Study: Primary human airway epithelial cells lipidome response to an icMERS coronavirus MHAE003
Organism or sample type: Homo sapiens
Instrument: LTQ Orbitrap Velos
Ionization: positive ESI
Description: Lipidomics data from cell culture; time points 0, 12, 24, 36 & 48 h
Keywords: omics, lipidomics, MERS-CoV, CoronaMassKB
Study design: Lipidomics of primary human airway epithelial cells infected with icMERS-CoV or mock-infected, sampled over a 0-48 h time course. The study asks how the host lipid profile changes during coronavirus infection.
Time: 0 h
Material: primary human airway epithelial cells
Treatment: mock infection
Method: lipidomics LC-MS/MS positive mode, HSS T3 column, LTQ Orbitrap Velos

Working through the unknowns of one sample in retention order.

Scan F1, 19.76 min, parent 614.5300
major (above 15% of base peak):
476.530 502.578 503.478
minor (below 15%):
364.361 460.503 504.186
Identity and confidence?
Likely inorganic or metal-containing ion. A better scan would help confirm this.

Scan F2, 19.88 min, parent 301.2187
major (above 15% of base peak):
189.091 [C12H13O2+] 217.122 [C14H17O2+] 301.216 [precursor]
minor (below 15%):
188.083
What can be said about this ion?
Tentative composition C20H29O2+.

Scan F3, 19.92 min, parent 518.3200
major (above 15% of base peak):
104.107 [C5H14NO+] 459.248 [C21H41NaO7P+] 518.322 [precursor]
What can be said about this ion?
Likely the lipid LPC 16:0 (C24H50NO7P, [M+Na]+).

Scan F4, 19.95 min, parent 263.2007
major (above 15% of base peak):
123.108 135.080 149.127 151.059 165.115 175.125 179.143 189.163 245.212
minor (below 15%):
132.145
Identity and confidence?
Composition C17H27O2+; not identified further. A better scan would help confirm this. Some main peaks are unassigned, so the spectrum may be mixed.

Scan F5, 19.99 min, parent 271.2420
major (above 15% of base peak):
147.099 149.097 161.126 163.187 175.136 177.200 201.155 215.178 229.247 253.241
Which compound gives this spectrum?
Tentative composition C20H31+. Some main peaks are unassigned, so the spectrum may be mixed.

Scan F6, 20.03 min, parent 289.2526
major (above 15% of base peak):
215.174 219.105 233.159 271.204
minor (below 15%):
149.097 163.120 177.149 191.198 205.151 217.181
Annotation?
Composition C20H33O+; not identified further. A better scan would help confirm this. Some main peaks are unassigned, so the spectrum may be mixed.

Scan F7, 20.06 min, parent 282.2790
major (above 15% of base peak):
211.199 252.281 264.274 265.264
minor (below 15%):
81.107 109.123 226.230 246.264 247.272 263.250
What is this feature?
Tentative composition C18H36NO+. Some main peaks are unassigned, so the spectrum may be mixed.

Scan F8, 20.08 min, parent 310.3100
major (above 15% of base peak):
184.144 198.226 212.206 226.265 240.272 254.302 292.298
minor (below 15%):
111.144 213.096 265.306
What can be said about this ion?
Tentative composition C20H40NO+. Some main peaks are unassigned, so the spectrum may be mixed.

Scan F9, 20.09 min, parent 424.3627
major (above 15% of base peak):
133.086 177.112 239.149 [C10H23O6+] 252.268
minor (below 15%):
97.101 [C7H13+] 140.143 149.059 151.096 [C6H15O4+] 195.123 [C8H19O5+] 407.336 [C22H47O6+]
What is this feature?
Likely Laureth-5, CCCCCCCCCCCCOCCOCCOCCOCCOCCO or a close isomer (C22H46O6, [M+NH4]+). Class: Organooxygen compounds.
Candidates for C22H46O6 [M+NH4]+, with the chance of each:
Laureth-5, CCCCCCCCCCCCOCCOCCOCCOCCOCCO, p=0.76
not listed, p=0.24

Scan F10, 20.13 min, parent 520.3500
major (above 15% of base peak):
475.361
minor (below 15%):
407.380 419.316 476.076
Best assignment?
Tentative composition C30H51NO4P+. A better scan would help confirm this.

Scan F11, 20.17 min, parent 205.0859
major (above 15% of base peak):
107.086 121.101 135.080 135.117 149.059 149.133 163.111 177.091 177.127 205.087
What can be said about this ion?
Composition C12H13O3+; not identified further.

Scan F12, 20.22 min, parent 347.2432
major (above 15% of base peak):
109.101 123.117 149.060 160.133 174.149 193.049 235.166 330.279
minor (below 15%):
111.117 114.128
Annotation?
By mass alone: 123.117 C9H15+, 114.128 C7H16N+, 111.117 C8H15+, 109.101 C8H13+.

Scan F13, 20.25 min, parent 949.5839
major (above 15% of base peak):
363.211 419.268 [C18H45O6P2+] 475.327
minor (below 15%):
251.042 307.133 476.006
What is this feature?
Tentative composition C56H87O8P2+. A better scan would help confirm this.
Candidates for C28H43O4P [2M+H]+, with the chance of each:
bis(2,4-ditert-butylphenyl) hydrogen phosphate, CC(C)(C)c1ccc(OP(=O)(O)Oc2ccc(C(C)(C)C)cc2C(C)(C)C)c(C(C)(C)C)c1, p=0.29
bis(2,6-ditert-butylphenyl) hydrogen phosphate, CC(C)(C)c1cccc(C(C)(C)C)c1OP(=O)(O)Oc1c(C(C)(C)C)cccc1C(C)(C)C, p=0.03
not listed, p=0.68

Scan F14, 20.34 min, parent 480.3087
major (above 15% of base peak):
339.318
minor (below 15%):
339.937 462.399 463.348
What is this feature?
Formula candidates: C23H47NO7P+ 0.14.

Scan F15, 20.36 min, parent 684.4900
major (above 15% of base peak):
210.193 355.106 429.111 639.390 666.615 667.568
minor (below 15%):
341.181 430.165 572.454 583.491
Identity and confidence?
Likely siloxane background ion. A better scan would help confirm this.

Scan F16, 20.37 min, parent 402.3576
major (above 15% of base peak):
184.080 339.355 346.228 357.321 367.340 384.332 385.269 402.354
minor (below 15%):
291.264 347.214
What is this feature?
Tentative composition C23H48NO4+. A better scan would help confirm this. Some main peaks are unassigned, so the spectrum may be mixed.

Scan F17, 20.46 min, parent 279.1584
major (above 15% of base peak):
149.023 [C8H5O3+]
minor (below 15%):
109.101 [C8H13+] 123.117 [C9H15+] 261.221
What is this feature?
Ion C16H23O4+, likely [M+H]+ of C16H22O4; structure open. Class: Benzene and substituted derivatives.
Candidates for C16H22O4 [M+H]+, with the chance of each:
Dibutyl phthalate, CCCCOC(=O)c1ccccc1C(=O)OCCCC, p=0.30
Diisobutyl phthalate, CC(C)COC(=O)c1ccccc1C(=O)OCC(C)C, p=0.07
MEHP, CCCCC(CC)COC(=O)c1ccccc1C(=O)O, p=0.05
not listed, p=0.58

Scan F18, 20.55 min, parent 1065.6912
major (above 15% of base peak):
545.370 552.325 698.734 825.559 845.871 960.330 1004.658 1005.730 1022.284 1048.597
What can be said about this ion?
Tentative composition C52H104N2NaO14P2+. Another ion of the same compound would help confirm this. Some main peaks are unassigned, so the spectrum may be mixed.

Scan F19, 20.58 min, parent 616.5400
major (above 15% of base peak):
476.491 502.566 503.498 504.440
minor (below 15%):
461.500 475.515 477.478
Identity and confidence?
Likely inorganic or metal-containing ion. A better scan would help confirm this.

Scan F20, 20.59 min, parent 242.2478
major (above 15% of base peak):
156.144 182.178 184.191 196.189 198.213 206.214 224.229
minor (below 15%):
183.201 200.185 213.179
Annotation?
Tentative composition C15H32NO+. A better scan would help confirm this. Some main peaks are unassigned, so the spectrum may be mixed.

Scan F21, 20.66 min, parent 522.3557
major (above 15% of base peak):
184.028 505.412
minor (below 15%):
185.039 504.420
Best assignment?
Composition C26H53NO7P+; not identified further. A better scan would help confirm this. Some main peaks are unassigned, so the spectrum may be mixed.

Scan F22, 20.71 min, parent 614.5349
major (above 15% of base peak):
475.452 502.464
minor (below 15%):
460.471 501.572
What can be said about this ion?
Likely inorganic or metal-containing ion. A better scan would help confirm this.

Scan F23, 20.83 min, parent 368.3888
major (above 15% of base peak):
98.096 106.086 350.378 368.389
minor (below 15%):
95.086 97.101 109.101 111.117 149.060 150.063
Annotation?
Mass differences fit H2O to 350.378. By mass alone: 111.117 C8H15+, 109.101 C8H13+, 106.086 C4H12NO2+, 98.096 C6H12N+, 97.101 C7H13+, 95.086 C7H11+.

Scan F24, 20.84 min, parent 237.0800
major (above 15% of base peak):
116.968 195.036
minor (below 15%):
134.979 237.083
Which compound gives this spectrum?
Likely calcium adduct ion: CaC8H21O3S+.

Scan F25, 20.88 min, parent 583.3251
major (above 15% of base peak):
98.984 [H4O4P+] 155.010 [C3H8O5P+] 341.304 [C21H41O3+]
minor (below 15%):
95.085 [C7H11+] 109.101 [C8H13+] 123.118 [C9H15+] 140.144 249.182 291.069 525.281 [C24H46O10P+]
Identity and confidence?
Likely the lipid LPI 18:0 (C27H53O12P, [M+H-H2O]+).

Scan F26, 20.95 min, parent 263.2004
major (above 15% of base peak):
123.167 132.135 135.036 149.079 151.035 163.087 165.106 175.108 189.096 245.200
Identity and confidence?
Composition C17H27O2+; not identified further. A better scan would help confirm this. Some main peaks are unassigned, so the spectrum may be mixed.

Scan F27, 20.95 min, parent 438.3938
major (above 15% of base peak):
273.221 367.336 [C27H43+] 385.346 [C27H45O+]
minor (below 15%):
109.101 [C8H13+] 123.117 [C9H15+] 135.117 [C10H15+] 149.060 [C9H9O2+] 257.226 274.180 285.257
Best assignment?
Ion C27H52NO3+, likely [M+NH4]+ of C27H48O3; structure open. Class: Steroids and steroid derivatives.
Candidates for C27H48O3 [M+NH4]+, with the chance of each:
Cholestane-3,5,6-triol, CC(C)CCCC(C)C1CCC2C3CC(O)C4(O)CC(O)CCC4(C)C3CCC12C, p=0.07
5beta-Cholestane-3beta,7alpha,25-triol, CC(CCCC(C)(C)O)C1CCC2C3C(O)CC4CC(O)CCC4(C)C3CCC12C, p=0.04
5beta-cholestane-3alpha,7alpha,12alpha-triol, CC(C)CCCC(C)C1CCC2C3C(O)CC4CC(O)CCC4(C)C3CC(O)C12C, p=0.04
not listed, p=0.85

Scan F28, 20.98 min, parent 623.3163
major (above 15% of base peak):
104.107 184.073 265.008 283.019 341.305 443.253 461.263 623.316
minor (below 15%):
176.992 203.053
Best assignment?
Mass differences fit C6H10O5 to 461.263, C6H12O6 to 443.253. By mass alone: 104.107 C5H14NO+.

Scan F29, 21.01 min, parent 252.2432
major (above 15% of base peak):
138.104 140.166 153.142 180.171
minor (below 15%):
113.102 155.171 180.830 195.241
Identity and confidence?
Composition C15H30N3+; not identified further. A better scan would help confirm this. Some main peaks are unassigned, so the spectrum may be mixed.

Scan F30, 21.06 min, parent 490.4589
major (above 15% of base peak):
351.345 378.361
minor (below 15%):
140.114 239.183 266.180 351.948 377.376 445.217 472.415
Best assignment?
Tentative composition C28H56N7+. A better scan would help confirm this.

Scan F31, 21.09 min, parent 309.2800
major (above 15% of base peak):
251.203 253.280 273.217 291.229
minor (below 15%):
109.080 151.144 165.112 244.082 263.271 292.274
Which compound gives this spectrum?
Composition C20H37O2+; not identified further. A better scan would help confirm this. Some main peaks are unassigned, so the spectrum may be mixed.

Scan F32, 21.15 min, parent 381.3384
major (above 15% of base peak):
95.086 [C7H11+] 109.101 [C8H13+] 123.117 [C9H15+] 137.133 [C10H17+] 151.148 [C11H19+] 191.180 [C14H23+] 345.315 [C24H41O+] 363.326 [C24H43O2+]
minor (below 15%):
149.133 [C11H17+] 163.148 [C12H19+]
What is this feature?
Ion C24H45O3+, likely [M+H]+ of C24H44O3; structure open.

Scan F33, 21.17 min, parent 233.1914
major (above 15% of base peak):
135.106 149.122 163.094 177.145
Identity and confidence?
Composition C16H25O+; not identified further. A better scan would help confirm this. Some main peaks are unassigned, so the spectrum may be mixed.

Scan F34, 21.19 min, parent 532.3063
major (above 15% of base peak):
103.039 [C4H7O3+] 157.049 [C7H9O4+] 271.242 [C20H31+] 391.284 [C24H39O4+]
minor (below 15%):
93.070 [C7H9+] 107.086 [C8H11+] 121.101 [C9H13+] 135.117 [C10H15+] 205.195 [C15H25+] 332.295 [C22H38NO+]
Identity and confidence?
Ion C26H47NO8P+, likely [M+H]+ of C26H46NO8P; structure open. Class: Glycerophospholipids.
